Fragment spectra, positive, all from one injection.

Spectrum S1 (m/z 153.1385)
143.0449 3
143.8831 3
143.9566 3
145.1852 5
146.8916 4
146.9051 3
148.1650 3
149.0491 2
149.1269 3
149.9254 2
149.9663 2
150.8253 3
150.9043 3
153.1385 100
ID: Tentative composition C9H17N2+. This ion alone may not settle the call. RT 13.0 min.

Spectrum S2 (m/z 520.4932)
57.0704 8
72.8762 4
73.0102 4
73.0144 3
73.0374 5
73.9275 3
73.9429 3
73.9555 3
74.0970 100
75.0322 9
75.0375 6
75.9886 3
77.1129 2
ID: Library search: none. No confident formula. RT 12.0 min.

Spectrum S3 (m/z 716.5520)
87.0446 10 C4H7O2+
89.0601 100 C4H9O2+
89.8791 9
89.8845 12
90.0708 4
90.9040 4
130.1543 6
133.0862 49 C6H13O3+
133.8342 23
148.0956 4
149.8555 4
175.9742 4
177.1125 12 C8H17O4+
216.9982 16
350.9623 5
624.0304 8
647.3667 7
ID: [M+NH4]+ of C36H74O12; a weak lead is CCCCCCCCCCCCCCOCCOCCOCCOCCOCCOCCOCCOCCOCCOCCOCCO or something close to it. Class: Organooxygen compounds. RT 10.8 min.
Ranked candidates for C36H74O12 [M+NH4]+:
CCCCCCCCCCCCCCOCCOCCOCCOCCOCCOCCOCCOCCOCCOCCOCCO 0.57
other 0.43

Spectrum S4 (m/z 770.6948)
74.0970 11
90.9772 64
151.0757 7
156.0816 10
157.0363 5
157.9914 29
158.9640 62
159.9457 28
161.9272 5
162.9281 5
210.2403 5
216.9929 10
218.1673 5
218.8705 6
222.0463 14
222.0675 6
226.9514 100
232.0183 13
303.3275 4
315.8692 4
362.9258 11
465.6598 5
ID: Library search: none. No confident formula. RT 12.0 min.

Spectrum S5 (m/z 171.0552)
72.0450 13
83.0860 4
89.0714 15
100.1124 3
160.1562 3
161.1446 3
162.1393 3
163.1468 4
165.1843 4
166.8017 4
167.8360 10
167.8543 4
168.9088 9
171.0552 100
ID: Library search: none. No confident formula. RT 10.7 min.

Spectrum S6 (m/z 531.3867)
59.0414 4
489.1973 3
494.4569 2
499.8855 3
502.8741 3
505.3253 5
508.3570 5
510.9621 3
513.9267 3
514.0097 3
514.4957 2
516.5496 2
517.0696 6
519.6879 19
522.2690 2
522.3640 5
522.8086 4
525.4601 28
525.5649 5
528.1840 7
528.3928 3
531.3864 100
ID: Ion formula C27H56NaO8+; adduct and structure open. This ion alone may not settle the call. RT 10.6 min.

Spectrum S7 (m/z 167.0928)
117.0341 2
117.9338 3
120.1424 2
121.1049 2
122.0574 3
122.1118 3
123.0699 21
124.0663 2
125.0822 100 C5H9N4+ (loss of C2H2O)
126.0759 3
126.1114 3
127.1443 19
127.8425 3
128.1620 3
128.9352 2
129.9695 4
129.9792 3
131.0916 3
134.0510 3
150.1027 4
151.0008 2
167.0925 7 precursor
ID: Likely formula C7H10N4O ([M+H]+, ion C7H11N4O+). RT 11.2 min.
Ranked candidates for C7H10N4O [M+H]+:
CC(=O)Nc1nnc(C)c(C)n1 (in silico) 0.07
N-(2-amino-6-methylpyrimidin-4-yl)acetamide, CC(=O)Nc1cc(C)nc(N)n1 0.04
other 0.89

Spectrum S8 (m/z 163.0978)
53.0833 8
54.0345 69 C3H4N+
55.0114 6
79.9935 12
81.0452 66 C4H5N2+ (loss of C4H6N2)
82.0528 6
82.1178 12
95.0605 14 C5H7N2+ (loss of C3H4N2)
118.8629 11
120.1319 20
122.0715 100 C6H8N3+ (loss of C2H3N)
123.0790 11 C6H9N3+•
124.0578 20
132.8983 4
136.0868 42 C7H10N3+ (loss of HCN)
136.8577 22
136.8687 10
140.0815 5
158.1570 6
160.1073 15
163.0976 72 precursor
ID: Ion formula C8H11N4+; adduct and structure open. This scan alone may not settle the call. RT 11.5 min.

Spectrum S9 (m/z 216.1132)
163.1478 4
164.1628 3
165.1838 2
166.2176 4
166.7937 5
167.8410 3
168.8960 13
168.9135 7
169.9657 20
169.9841 16
171.0553 100 C10H7N2O+ (loss of C2H7N)
172.1363 13
172.1551 20
174.9624 2
174.9782 3
216.1127 6 precursor
ID: Likely formula C12H13N3O ([M+H]+, ion C12H14N3O+). RT 10.8 min.

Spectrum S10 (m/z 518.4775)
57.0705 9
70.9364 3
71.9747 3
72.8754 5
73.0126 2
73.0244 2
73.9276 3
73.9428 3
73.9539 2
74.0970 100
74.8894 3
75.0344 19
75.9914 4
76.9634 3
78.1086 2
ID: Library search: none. Formula candidates: C30H64NO5+, score 0.12. RT 11.5 min.

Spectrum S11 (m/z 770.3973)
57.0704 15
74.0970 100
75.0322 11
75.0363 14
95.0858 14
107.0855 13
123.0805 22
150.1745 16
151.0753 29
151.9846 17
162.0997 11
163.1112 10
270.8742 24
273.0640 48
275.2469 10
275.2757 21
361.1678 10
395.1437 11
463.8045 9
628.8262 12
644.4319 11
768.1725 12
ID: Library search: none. No confident formula. RT 11.2 min.

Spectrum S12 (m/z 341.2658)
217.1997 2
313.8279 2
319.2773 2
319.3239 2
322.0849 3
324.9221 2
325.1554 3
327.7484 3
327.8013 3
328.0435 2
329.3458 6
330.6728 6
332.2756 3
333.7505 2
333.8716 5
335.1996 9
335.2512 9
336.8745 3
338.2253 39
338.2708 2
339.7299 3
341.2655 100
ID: Tentative composition C18H38NaO4+. This ion alone may not settle the call. RT 10.4 min.

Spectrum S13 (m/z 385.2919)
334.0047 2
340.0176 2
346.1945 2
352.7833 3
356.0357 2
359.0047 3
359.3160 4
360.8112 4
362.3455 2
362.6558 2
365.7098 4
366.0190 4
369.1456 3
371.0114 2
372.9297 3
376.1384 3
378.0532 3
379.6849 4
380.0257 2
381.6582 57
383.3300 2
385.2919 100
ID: Tentative composition C20H42NaO5+. This ion alone may not settle the call. RT 10.4 min.

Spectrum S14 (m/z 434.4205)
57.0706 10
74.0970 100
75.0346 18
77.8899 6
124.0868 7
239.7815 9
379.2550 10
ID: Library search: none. No confident formula. RT 11.2 min.

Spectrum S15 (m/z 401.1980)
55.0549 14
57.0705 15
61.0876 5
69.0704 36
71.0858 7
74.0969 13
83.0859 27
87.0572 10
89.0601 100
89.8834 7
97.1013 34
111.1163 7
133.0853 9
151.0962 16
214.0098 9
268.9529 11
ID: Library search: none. Formula candidates: C24H25N4O2+, score 0.13. RT 11.4 min.

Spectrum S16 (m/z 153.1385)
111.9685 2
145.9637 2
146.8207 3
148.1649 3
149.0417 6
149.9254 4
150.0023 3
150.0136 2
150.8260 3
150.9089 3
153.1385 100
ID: Tentative composition C9H17N2+. This ion alone may not settle the call. RT 10.5 min.

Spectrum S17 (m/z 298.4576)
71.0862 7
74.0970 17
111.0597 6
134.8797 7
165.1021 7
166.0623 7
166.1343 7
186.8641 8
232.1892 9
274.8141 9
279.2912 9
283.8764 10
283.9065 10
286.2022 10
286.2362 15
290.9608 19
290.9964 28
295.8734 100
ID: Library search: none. No confident formula. RT 11.9 min.

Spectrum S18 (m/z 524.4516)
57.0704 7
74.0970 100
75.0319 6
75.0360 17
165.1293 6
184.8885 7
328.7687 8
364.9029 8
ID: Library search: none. No confident formula. RT 10.4 min.

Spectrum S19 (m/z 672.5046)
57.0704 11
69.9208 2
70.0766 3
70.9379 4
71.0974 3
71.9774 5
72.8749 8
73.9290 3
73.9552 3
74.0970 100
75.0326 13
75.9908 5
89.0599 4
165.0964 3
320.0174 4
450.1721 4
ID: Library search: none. Formula candidates: C37H70NO9+, score 0.27. RT 11.2 min.

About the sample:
MS platform: Q Exactive HF
Run type: blank
Study: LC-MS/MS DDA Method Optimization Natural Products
Tags: Natural compounds, Parameters, DDA
